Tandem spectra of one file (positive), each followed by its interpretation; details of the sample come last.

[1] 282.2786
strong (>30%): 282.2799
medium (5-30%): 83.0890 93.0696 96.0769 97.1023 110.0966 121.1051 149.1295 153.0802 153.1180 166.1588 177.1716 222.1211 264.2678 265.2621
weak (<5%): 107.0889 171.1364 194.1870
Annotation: The ion is C18H36NO+. Elutes at 442 s.

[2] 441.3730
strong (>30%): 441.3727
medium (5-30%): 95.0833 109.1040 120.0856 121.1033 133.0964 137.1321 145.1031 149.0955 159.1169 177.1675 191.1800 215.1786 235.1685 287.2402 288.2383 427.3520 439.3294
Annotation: The ion is C30H49O2+. Elutes at 444 s.

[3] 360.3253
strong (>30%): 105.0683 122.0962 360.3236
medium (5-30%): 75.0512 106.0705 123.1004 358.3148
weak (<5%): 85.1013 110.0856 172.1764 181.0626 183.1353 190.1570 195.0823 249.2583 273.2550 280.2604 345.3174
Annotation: Ion formula probably C24H42NO+. A better scan would help confirm this. Elutes at 445 s.

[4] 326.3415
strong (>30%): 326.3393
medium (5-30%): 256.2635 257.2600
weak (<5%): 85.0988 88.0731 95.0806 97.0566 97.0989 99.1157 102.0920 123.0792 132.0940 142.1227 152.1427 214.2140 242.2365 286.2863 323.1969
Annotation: [M+H]+ of C21H43NO; probably amylamine-C16:0, CCCCCCCCCCCCCCCC(=O)NCCCCC or a near isomer. Elutes at 448 s.

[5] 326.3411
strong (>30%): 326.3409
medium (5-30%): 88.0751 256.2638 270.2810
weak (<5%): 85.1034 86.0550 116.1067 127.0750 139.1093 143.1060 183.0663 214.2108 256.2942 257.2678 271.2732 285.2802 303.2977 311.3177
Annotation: [M+H]+ of C21H43NO; probably amylamine-C16:0, CCCCCCCCCCCCCCCC(=O)NCCCCC or a near isomer. Elutes at 452 s.

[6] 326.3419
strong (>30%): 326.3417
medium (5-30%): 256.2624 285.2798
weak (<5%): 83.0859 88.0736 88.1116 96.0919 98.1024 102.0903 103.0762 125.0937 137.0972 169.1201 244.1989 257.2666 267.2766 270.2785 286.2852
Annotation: Tentatively amylamine-C16:0, CCCCCCCCCCCCCCCC(=O)NCCCCC or a related isomer (C21H43NO, [M+H]+). Elutes at 453 s.
Chance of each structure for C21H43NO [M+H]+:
  amylamine-C16:0, CCCCCCCCCCCCCCCC(=O)NCCCCC (0.05)
  N-(3-methylbutyl)hexadecanamide, CCCCCCCCCCCCCCCC(=O)NCCC(C)C (0.04)
  N-butylheptadecanamide, CCCCCCCCCCCCCCCCC(=O)NCCCC (0.04)
  something else (0.87)
Peak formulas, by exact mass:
  83.0859: C6H11+
  88.1116: C5H14N+
  102.0903: C5H12NO+
  256.2624: C16H34NO+ loss of C5H10
  270.2785: C17H36NO+ loss of C4H8
  326.3417: C21H44NO+ precursor

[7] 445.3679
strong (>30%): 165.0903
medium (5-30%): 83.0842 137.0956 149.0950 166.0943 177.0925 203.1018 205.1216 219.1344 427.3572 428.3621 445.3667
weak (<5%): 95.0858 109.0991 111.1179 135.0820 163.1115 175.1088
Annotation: C29H49O3+; most likely C29H48O3 as [M+H]+. No structure assigned. Elutes at 454 s.
Chance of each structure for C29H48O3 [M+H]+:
  Cc1c(C)c2c(c(C)c1O)CC(=O)C(C)(CCCC(C)CCCC(C)CCCC(C)C)O2 (0.09)
  Cc1c(C)c2c(c(C)c1O)CCC(C)(CCCC(C)CCCC(C)CCCC1(C)CO1)O2 (in silico) (0.07)
  Cc1c(C)c2c(c(C)c1O)CCC(C)(CCCC(C)CCCC(C)CCC1OC1(C)C)O2 (in silico) (0.03)
  something else (0.81)
Peak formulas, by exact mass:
  137.0956: C9H13O+
  149.0950: C10H13O+
  165.0903: C10H13O2+
  205.1216: C13H17O2+
  427.3572: C29H47O2+ loss of H2O
  445.3667: C29H49O3+ precursor

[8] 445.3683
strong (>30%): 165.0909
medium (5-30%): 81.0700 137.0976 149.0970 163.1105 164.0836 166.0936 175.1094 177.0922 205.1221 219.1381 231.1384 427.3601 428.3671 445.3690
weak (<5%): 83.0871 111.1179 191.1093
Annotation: C29H49O3+; most likely C29H48O3 as [M+H]+. No structure assigned. Elutes at 454 s.
Chance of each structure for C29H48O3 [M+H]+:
  Cc1c(C)c2c(c(C)c1O)CC(=O)C(C)(CCCC(C)CCCC(C)CCCC(C)C)O2 (0.09)
  Cc1c(C)c2c(c(C)c1O)CCC(C)(CCCC(C)CCCC(C)CCCC1(C)CO1)O2 (in silico) (0.07)
  Cc1c(C)c2c(c(C)c1O)CCC(C)(CCCC(C)CCCC(C)CCC1OC1(C)C)O2 (in silico) (0.03)
  something else (0.81)
Peak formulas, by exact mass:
  81.0700: C6H9+
  163.1105: C11H15O+
  165.0909: C10H13O2+
  205.1221: C13H17O2+
  219.1381: C14H19O2+
  231.1384: C15H19O2+
  445.3690: C29H49O3+ precursor

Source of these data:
Organism: Homo sapiens
Acquired on: maXis
Sample metadata: material: feces; clinical group: healthy; method: reverse phase C18, ESI positive, maXis II; extract: methanol-water (1:1)
Project: twin study
Tags: fecal, NAFLD, twins
